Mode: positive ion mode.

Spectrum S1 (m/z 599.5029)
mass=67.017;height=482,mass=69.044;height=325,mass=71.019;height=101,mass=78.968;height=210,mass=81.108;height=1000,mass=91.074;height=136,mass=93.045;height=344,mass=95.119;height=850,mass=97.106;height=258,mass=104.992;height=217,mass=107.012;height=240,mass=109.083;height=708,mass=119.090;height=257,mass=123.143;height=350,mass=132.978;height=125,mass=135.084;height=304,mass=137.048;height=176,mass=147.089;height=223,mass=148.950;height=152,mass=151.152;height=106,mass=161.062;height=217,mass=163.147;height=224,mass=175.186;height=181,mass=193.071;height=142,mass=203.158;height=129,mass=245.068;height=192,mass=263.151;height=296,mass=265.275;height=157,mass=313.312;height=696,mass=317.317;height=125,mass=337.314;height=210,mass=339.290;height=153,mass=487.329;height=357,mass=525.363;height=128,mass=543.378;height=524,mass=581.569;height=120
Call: Unassigned. Eluted at 1635 s.

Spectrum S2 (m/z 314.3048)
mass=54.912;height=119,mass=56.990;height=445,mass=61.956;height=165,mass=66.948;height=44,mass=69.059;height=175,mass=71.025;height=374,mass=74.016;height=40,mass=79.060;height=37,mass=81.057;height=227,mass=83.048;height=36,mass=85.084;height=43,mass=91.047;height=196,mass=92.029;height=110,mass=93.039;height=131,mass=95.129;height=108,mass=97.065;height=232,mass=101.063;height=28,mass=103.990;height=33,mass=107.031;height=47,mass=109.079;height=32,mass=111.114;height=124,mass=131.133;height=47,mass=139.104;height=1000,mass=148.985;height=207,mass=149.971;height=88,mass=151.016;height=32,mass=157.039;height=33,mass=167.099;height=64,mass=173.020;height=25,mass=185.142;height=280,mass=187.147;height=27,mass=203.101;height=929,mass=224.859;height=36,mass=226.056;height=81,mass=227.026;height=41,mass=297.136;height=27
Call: Best ion formula, uncertain: C19H40NO2+. This scan alone may not settle the call. Much of the strong signal is not assigned to this ion. Eluted at 1635 s.

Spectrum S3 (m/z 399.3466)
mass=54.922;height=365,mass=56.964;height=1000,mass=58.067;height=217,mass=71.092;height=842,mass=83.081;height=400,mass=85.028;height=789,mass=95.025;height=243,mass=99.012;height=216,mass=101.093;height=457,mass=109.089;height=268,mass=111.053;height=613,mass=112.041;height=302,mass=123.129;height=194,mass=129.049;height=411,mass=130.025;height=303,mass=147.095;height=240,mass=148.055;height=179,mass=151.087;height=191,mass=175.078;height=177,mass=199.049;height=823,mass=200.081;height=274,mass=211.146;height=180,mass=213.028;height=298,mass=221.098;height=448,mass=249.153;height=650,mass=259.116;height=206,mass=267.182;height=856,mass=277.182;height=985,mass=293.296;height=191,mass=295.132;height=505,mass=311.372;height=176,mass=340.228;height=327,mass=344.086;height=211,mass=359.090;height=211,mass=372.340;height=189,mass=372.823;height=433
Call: C24H47O4+; most likely C24H46O4 as [M+H]+. No structure assigned. Much of the strong signal is not assigned to this ion. Eluted at 1637 s.

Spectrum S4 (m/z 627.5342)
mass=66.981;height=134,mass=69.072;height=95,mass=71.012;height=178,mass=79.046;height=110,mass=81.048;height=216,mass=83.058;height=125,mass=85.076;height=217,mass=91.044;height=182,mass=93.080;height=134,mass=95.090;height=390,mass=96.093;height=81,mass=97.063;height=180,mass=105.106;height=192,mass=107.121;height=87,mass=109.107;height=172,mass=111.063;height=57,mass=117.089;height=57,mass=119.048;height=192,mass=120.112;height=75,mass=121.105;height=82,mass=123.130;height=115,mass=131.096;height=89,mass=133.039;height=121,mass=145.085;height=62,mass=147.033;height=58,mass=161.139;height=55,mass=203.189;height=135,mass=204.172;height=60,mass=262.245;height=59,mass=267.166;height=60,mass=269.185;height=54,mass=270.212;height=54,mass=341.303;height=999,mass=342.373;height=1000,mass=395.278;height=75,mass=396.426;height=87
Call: Best ion formula, uncertain: C41H71O4+. Much of the strong signal is not assigned to this ion. Eluted at 1633 s.

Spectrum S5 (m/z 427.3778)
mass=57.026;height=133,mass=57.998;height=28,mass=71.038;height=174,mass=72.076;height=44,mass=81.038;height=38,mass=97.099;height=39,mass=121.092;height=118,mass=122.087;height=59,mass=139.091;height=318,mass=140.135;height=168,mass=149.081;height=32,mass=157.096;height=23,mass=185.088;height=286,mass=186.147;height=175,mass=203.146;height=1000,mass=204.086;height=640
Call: Ion formula C26H51O4+; adduct and structure open. This scan alone may not settle the call. Much of the strong signal is not assigned to this ion. Eluted at 1637 s.

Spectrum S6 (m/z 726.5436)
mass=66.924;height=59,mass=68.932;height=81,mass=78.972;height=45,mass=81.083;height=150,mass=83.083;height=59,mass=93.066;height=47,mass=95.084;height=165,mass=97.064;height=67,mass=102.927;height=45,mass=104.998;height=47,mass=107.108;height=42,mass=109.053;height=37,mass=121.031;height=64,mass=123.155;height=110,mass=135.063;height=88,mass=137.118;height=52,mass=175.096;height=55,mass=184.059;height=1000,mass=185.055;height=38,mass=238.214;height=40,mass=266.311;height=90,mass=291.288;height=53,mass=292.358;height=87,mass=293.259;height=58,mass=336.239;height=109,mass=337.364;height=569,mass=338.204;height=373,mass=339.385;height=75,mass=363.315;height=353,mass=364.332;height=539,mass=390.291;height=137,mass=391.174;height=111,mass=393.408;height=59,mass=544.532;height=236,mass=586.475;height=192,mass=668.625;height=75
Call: Best ion formula, uncertain: C41H77NO7P+. Eluted at 1636 s.

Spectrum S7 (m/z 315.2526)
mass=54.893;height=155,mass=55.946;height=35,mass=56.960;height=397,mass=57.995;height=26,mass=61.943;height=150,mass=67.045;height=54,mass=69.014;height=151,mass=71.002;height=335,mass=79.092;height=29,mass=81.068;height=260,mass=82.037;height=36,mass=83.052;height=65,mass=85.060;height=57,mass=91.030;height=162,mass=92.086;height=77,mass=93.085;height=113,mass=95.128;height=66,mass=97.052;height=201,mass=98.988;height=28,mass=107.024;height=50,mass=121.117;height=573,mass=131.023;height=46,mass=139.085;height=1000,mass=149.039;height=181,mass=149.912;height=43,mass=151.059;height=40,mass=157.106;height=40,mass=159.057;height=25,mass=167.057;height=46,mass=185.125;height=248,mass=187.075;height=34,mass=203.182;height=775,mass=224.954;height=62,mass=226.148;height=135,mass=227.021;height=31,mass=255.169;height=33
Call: Ion formula C18H35O4+; adduct and structure open. This scan alone may not settle the call. Much of the strong signal is not assigned to this ion. Eluted at 1636 s.

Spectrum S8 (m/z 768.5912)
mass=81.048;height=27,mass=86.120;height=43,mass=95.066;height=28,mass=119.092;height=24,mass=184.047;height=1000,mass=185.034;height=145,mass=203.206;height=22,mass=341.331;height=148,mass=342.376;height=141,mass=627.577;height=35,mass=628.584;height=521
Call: Best ion formula, uncertain: C44H83NO7P+. Much of the strong signal is not assigned to this ion. Eluted at 1633 s.

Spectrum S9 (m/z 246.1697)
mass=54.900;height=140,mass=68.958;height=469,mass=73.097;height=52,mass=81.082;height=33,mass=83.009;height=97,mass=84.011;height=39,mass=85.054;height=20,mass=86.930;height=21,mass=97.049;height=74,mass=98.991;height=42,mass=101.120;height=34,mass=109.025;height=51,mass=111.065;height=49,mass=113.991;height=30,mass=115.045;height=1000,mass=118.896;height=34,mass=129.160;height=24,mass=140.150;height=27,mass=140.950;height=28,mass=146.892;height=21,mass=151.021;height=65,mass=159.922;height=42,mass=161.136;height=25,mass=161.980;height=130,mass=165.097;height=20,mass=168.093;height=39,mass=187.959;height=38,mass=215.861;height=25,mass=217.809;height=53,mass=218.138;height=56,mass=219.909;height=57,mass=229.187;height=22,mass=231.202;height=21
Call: Ion formula C12H24NO4+; adduct and structure open. This scan alone may not settle the call. Much of the strong signal is not assigned to this ion. Eluted at 1637 s.

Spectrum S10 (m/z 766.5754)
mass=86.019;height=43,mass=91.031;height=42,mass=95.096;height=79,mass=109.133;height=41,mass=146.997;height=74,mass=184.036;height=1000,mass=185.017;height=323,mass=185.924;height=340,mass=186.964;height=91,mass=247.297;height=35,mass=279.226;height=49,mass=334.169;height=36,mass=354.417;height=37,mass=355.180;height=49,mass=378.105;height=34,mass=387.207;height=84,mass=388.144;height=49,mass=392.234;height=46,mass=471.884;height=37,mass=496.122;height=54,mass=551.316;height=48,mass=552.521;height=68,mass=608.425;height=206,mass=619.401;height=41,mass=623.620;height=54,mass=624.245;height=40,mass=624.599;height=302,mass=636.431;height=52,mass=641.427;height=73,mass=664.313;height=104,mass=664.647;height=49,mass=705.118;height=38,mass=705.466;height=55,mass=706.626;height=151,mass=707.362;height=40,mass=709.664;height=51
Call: Best ion formula, uncertain: C44H81NO7P+. Eluted at 1634 s.

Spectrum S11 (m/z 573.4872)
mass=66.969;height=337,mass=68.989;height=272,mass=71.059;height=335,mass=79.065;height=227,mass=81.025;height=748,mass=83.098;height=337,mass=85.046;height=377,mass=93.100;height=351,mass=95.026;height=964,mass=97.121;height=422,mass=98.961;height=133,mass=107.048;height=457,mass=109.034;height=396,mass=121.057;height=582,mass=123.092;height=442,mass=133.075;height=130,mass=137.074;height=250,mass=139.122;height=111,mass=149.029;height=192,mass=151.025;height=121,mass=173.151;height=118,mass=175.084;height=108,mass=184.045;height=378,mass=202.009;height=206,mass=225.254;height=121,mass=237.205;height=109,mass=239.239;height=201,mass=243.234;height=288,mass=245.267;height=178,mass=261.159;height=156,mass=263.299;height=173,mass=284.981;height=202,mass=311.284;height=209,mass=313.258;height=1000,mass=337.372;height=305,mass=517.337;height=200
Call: No annotation. Eluted at 1634 s.

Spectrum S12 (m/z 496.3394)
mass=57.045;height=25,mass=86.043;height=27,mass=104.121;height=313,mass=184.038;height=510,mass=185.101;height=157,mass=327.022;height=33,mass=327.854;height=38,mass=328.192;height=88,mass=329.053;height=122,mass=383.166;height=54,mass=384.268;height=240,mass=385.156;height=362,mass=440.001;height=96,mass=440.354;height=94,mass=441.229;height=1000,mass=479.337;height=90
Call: Ion formula C24H51NO7P+; adduct and structure open. This scan alone may not settle the call. Much of the strong signal is not assigned to this ion. Eluted at 1636 s.

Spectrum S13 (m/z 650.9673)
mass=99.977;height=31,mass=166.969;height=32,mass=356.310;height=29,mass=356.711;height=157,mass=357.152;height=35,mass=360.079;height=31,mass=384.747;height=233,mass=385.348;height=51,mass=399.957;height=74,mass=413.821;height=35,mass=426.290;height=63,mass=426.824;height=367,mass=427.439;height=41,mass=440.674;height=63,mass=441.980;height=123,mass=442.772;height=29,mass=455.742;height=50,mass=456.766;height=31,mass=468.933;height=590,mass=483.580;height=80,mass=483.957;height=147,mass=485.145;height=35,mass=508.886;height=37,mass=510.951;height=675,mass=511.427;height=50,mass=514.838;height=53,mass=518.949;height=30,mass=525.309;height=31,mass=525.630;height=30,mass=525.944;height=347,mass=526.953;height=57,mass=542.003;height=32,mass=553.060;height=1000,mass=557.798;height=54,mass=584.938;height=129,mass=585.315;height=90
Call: Reads as inorganic or metal-containing ion. Eluted at 1633 s.

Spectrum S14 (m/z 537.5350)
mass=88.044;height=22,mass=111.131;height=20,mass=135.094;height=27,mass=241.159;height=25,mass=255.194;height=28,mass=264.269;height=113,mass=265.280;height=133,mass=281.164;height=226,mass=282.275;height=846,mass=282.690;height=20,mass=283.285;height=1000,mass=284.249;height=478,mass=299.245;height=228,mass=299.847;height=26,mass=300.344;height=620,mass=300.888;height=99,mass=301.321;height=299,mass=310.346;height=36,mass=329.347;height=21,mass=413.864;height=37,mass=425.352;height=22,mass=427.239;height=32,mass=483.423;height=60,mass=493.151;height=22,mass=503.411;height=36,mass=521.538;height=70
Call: Best ion formula, uncertain: C34H69N2O2+. Eluted at 1636 s.

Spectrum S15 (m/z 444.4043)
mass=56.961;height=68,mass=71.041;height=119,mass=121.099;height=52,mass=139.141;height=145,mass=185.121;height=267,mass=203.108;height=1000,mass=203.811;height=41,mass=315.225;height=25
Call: Ion formula C26H54NO4+; adduct and structure open. This scan alone may not settle the call. Eluted at 1636 s.

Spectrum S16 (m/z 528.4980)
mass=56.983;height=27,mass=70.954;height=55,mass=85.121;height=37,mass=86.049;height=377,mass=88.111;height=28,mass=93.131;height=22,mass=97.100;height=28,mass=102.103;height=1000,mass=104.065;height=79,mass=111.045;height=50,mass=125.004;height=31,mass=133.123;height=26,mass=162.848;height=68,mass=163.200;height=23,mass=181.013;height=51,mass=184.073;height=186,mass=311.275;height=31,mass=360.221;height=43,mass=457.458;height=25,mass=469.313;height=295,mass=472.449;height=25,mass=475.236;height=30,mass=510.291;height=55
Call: Best ion formula, uncertain: C32H66NO4+. Eluted at 1634 s.

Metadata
Organism or sample type: Homo sapiens
MS platform: Orbitrap Eclipse
Material: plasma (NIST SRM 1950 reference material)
Method: MS/MS in quadrupole linear ion trap
Study: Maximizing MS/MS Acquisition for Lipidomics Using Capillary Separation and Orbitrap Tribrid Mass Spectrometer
Tags: lipidomics, nanoLC, tribrid instrument
